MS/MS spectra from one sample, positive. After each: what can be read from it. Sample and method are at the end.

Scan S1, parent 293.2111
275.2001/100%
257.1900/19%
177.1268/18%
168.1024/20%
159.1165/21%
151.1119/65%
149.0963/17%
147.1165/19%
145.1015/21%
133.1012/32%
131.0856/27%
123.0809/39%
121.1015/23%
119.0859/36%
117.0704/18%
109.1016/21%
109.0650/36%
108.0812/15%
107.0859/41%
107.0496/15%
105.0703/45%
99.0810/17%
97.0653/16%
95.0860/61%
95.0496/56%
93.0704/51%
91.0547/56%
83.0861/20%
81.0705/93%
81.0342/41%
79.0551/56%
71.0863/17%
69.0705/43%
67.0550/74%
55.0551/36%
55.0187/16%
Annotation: Neutral losses: 2 H2O to 257.1900. Fragments with one fitting formula: 145.1015 C11H13+, 133.1012 C10H13+, 131.0856 C10H11+, 123.0809 C8H11O+, 121.1015 C9H13+, 119.0859 C9H11+, 117.0704 C9H9+, 109.1016 C8H13+, 107.0859 C8H11+, 107.0496 C7H7O+, 105.0703 C8H9+, 99.0810 C6H11O+, 97.0653 C6H9O+, 95.0860 C7H11+, 95.0496 C6H7O+, 93.0704 C7H9+, 91.0547 C7H7+, 83.0861 C6H11+, 81.0705 C6H9+, 81.0342 C5H5O+, 79.0551 C6H7+, 71.0863 C5H11+, 69.0705 C5H9+, 67.0550 C5H7+, 55.0551 C4H7+, 55.0187 C3H3O+. Often a marker: 91.0547 (benzyl or tropylium); isomers are possible. No confident formula. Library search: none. Retention time: 3.6 min. Energy setting: 40.

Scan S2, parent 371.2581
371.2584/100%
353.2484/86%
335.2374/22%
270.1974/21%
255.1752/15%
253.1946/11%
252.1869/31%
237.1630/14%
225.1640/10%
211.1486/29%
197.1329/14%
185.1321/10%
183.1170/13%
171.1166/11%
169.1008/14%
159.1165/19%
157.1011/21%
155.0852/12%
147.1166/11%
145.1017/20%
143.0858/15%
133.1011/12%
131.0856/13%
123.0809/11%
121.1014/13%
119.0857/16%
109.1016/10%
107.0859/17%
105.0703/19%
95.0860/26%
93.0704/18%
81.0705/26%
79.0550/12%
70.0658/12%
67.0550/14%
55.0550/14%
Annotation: Neutral losses: H2O to 353.2484, 2 H2O to 335.2374. Fragments with one fitting formula: 157.1011 C12H13+, 147.1166 C11H15+, 145.1017 C11H13+, 143.0858 C11H11+, 133.1011 C10H13+, 131.0856 C10H11+, 123.0809 C8H11O+, 121.1014 C9H13+, 119.0857 C9H11+, 109.1016 C8H13+, 107.0859 C8H11+, 105.0703 C8H9+, 95.0860 C7H11+, 93.0704 C7H9+, 81.0705 C6H9+, 79.0550 C6H7+, 70.0658 C4H8N+, 67.0550 C5H7+, 55.0550 C4H7+. No confident formula. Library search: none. Retention time: 3.6 min. Energy setting: 40.

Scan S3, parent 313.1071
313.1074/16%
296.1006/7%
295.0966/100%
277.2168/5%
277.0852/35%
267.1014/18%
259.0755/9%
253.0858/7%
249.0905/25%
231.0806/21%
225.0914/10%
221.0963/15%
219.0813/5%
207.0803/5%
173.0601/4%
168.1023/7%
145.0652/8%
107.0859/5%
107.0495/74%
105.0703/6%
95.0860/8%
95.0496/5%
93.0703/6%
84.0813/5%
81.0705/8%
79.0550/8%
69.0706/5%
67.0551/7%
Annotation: Likely formula C18H16O5 ([M+H]+, ion C18H17O5+). Retention time: 3.7 min. Energy setting: 40.
Annotated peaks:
m/z 67.0551 C5H7+
m/z 69.0706 C5H9+
m/z 79.0550 C6H7+
m/z 81.0705 C6H9+
m/z 93.0703 C7H9+
m/z 95.0496 C6H7O+
m/z 95.0860 C7H11+
m/z 105.0703 C8H9+
m/z 107.0495 C7H7O+
m/z 107.0859 C8H11+
m/z 145.0652 C10H9O+
m/z 173.0601 C11H9O2+
m/z 207.0803 C15H11O+
m/z 219.0813 C16H11O+
m/z 221.0963 C16H13O+
m/z 225.0914 C15H13O2+
m/z 231.0806 C17H11O+
m/z 253.0858 C16H13O3+
m/z 259.0755 C18H11O2+
m/z 267.1014 C17H15O3+
m/z 295.0966 C18H15O4+
m/z 313.1074 C18H17O5+ (precursor)

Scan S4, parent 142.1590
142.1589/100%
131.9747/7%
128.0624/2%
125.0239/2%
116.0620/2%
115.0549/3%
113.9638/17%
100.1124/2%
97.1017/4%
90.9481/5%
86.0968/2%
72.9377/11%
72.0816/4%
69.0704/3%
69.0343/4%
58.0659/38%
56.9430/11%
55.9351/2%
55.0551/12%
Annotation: Composition C9H20N+; not identified further. Retention time: 3.7 min. Energy setting: 40.

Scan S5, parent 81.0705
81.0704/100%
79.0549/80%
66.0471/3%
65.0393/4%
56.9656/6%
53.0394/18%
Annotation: Composition C6H9+; not identified further. Retention time: 3.7 min. Energy setting: 40.

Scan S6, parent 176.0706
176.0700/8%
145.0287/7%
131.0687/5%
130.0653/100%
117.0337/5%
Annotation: Likely Indole-3-acetic acid, O=C(O)Cc1c[nH]c2ccccc12 (C10H9NO2, [M+H]+). Likely class: Indoles and derivatives. Retention time: 3.7 min. Energy setting: 40.
Annotated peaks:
m/z 117.0337 C8H5O+
m/z 130.0653 C9H8N+ indolylmethyl (quinolinium)
m/z 145.0287 C9H5O2+
m/z 176.0700 C10H10NO2+ (precursor)
Candidates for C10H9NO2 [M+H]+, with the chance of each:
Indole-3-acetic acid, O=C(O)Cc1c[nH]c2ccccc12 0.75
not listed 0.25

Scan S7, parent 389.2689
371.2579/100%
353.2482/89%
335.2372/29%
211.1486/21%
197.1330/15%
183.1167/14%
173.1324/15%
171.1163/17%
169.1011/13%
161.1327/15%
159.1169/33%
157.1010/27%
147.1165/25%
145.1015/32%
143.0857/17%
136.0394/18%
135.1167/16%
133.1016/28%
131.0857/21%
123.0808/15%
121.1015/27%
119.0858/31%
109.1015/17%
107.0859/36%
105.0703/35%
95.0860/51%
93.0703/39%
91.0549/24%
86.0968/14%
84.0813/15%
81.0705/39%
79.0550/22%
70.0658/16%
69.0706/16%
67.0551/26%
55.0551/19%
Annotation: Neutral losses: 2 H2O to 353.2482, 3 H2O to 335.2372. Fragments with one fitting formula: 173.1324 C13H17+, 169.1011 C13H13+, 161.1327 C12H17+, 159.1169 C12H15+, 145.1015 C11H13+, 143.0857 C11H11+, 135.1167 C10H15+, 133.1016 C10H13+, 131.0857 C10H11+, 121.1015 C9H13+, 119.0858 C9H11+, 109.1015 C8H13+, 107.0859 C8H11+, 105.0703 C8H9+, 95.0860 C7H11+, 93.0703 C7H9+, 91.0549 C7H7+, 86.0968 C5H12N+, 84.0813 C5H10N+, 81.0705 C6H9+, 79.0550 C6H7+, 70.0658 C4H8N+, 69.0706 C5H9+, 67.0551 C5H7+, 55.0551 C4H7+. Often a marker: 91.0549 (benzyl or tropylium), 84.0813 (lysine or pipecolate immonium), 70.0658 (proline immonium); isomers are possible. No confident formula. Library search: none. Retention time: 3.7 min. Energy setting: 40.

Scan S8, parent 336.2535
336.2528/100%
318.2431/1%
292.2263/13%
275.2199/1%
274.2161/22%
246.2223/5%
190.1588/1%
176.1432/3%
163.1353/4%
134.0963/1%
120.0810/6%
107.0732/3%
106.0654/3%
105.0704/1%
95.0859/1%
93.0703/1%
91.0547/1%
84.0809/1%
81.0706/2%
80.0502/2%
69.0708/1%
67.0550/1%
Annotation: Composition C20H34NO3+; not identified further. Retention time: 3.8 min. Energy setting: 40.

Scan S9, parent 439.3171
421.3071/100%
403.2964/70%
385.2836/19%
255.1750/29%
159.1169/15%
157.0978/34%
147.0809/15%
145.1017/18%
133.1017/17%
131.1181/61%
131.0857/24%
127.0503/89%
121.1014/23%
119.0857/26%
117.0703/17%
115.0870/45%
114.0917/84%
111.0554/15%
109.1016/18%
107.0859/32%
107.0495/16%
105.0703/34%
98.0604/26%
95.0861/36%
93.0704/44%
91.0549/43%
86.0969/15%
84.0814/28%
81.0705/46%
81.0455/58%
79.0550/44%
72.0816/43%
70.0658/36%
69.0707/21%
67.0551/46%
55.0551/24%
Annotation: Likely formula C24H42N2O5 ([M+H]+, ion C24H43N2O5+). Retention time: 3.8 min. Energy setting: 40.
Annotated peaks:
m/z 55.0551 C4H7+
m/z 67.0551 C5H7+
m/z 69.0707 C5H9+
m/z 70.0658 C4H8N+
m/z 72.0816 C4H10N+
m/z 79.0550 C6H7+
m/z 81.0455 C4H5N2+
m/z 81.0705 C6H9+
m/z 84.0814 C5H10N+
m/z 86.0969 C5H12N+
m/z 91.0549 C7H7+
m/z 93.0704 C7H9+
m/z 95.0861 C7H11+
m/z 98.0604 C5H8NO+
m/z 105.0703 C8H9+
m/z 107.0495 C7H7O+
m/z 107.0859 C8H11+
m/z 109.1016 C8H13+
m/z 111.0554 C5H7N2O+
m/z 114.0917 C6H12NO+
m/z 115.0870 C5H11N2O+
m/z 117.0703 C9H9+
m/z 119.0857 C9H11+
m/z 121.1014 C9H13+
m/z 127.0503 C5H7N2O2+
m/z 131.0857 C10H11+
m/z 131.1181 C6H15N2O+
m/z 133.1017 C10H13+
m/z 145.1017 C11H13+
m/z 147.0809 C10H11O+
m/z 157.0978 C7H13N2O2+
m/z 159.1169 C12H15+
m/z 403.2964 C24H39N2O3+
m/z 421.3071 C24H41N2O4+

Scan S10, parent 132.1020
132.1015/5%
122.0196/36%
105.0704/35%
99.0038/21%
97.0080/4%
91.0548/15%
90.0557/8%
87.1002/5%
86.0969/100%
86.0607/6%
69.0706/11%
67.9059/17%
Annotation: Likely formula C6H13NO2 ([M+H]+, ion C6H14NO2+). Much of the strong signal is not assigned to this ion. Retention time: 3.8 min. Energy setting: 40.

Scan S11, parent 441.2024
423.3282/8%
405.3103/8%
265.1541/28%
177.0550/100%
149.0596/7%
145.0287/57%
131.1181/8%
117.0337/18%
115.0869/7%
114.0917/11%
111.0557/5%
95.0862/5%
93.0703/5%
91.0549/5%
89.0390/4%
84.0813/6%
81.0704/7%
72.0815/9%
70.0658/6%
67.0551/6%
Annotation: Likely Diferuloyl putrescine, COc1cc(C=CC(=O)NCCCCNC(=O)C=Cc2ccc(O)c(OC)c2)ccc1O (C24H28N2O6, [M+H]+). Likely class: Cinnamic acids and derivatives. The spectrum may be mixed. Retention time: 3.8 min. Energy setting: 40.
Annotated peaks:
m/z 67.0551 C5H7+
m/z 70.0658 C4H8N+
m/z 72.0815 C4H10N+
m/z 81.0704 C6H9+
m/z 84.0813 C5H10N+
m/z 89.0390 C7H5+
m/z 91.0549 C7H7+ benzyl/tropylium
m/z 93.0703 C7H9+
m/z 95.0862 C7H11+
m/z 111.0557 C5H7N2O+
m/z 114.0917 C6H12NO+
m/z 115.0869 C5H11N2O+
m/z 117.0337 C8H5O+
m/z 131.1181 C6H15N2O+
m/z 145.0287 C9H5O2+
m/z 149.0596 C9H9O2+
m/z 177.0550 C10H9O3+ feruloyl acylium
Candidates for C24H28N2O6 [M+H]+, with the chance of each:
Diferuloyl putrescine, COc1cc(C=CC(=O)NCCCCNC(=O)C=Cc2ccc(O)c(OC)c2)ccc1O 0.82
not listed 0.18

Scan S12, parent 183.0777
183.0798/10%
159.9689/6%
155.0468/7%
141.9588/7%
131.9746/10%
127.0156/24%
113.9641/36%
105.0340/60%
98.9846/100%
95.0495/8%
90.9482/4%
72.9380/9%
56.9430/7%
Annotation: C6H15O4P, seen as [M+H]+; assigned to Triethyl phosphate, CCOP(=O)(OCC)OCC. Likely class: Organic phosphoric acids and derivatives. This scan alone may not settle the call. The spectrum may be mixed. Retention time: 3.8 min. Energy setting: 40.
Annotated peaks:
m/z 95.0495 C6H7O+
m/z 98.9846 H4O4P+
m/z 127.0156 C2H8O4P+
m/z 155.0468 C4H12O4P+
m/z 183.0798 C6H16O4P+ (precursor)
Candidates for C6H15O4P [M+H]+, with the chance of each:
Triethyl phosphate, CCOP(=O)(OCC)OCC 0.91
not listed 0.09

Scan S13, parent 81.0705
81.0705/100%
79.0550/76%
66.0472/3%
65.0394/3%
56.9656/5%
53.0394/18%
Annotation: Composition C6H9+; not identified further. Retention time: 3.8 min. Energy setting: 40.

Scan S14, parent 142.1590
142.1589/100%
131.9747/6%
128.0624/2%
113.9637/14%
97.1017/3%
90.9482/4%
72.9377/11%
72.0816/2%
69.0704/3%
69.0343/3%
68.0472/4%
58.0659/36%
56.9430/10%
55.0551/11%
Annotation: Composition C9H20N+; not identified further. Retention time: 3.8 min. Energy setting: 40.

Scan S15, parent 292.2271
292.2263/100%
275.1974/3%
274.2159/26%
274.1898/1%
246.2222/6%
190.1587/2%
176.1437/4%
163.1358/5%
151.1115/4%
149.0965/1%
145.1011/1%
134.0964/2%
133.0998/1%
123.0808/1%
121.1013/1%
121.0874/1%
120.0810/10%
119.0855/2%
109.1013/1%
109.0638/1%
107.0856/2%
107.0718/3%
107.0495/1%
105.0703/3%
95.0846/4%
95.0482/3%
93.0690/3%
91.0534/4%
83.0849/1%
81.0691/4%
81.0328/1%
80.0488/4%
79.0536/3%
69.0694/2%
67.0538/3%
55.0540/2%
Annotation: Neutral losses: CH2O2 to 246.2222. Fragments with one fitting formula: 134.0964 C9H12N+, 121.1013 C9H13+, 120.0810 C8H10N+, 119.0855 C9H11+, 109.1013 C8H13+, 107.0856 C8H11+, 105.0703 C8H9+, 69.0694 C5H9+, 67.0538 C5H7+, 55.0540 C4H7+. Often a marker: 120.0810 (phenylalanine immonium); isomers are possible. No confident formula. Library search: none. Retention time: 3.8 min. Energy setting: 40.

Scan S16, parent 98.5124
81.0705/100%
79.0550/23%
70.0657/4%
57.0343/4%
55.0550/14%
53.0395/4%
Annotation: No confident formula. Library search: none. The spectrum may be mixed. Retention time: 3.8 min. Energy setting: 40.

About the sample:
Source: Mus musculus
MS platform: ABI Sciex 5600 TripleTOF
Study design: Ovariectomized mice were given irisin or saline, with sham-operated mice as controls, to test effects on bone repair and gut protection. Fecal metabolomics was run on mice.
Treatment: ovariectomy plus saline injection
Material: Feces
Sample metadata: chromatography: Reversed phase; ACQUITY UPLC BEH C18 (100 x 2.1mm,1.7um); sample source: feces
Dataset: Irisin promotes bone tissue repair and intestinal protection in osteoporotic mice
Accession: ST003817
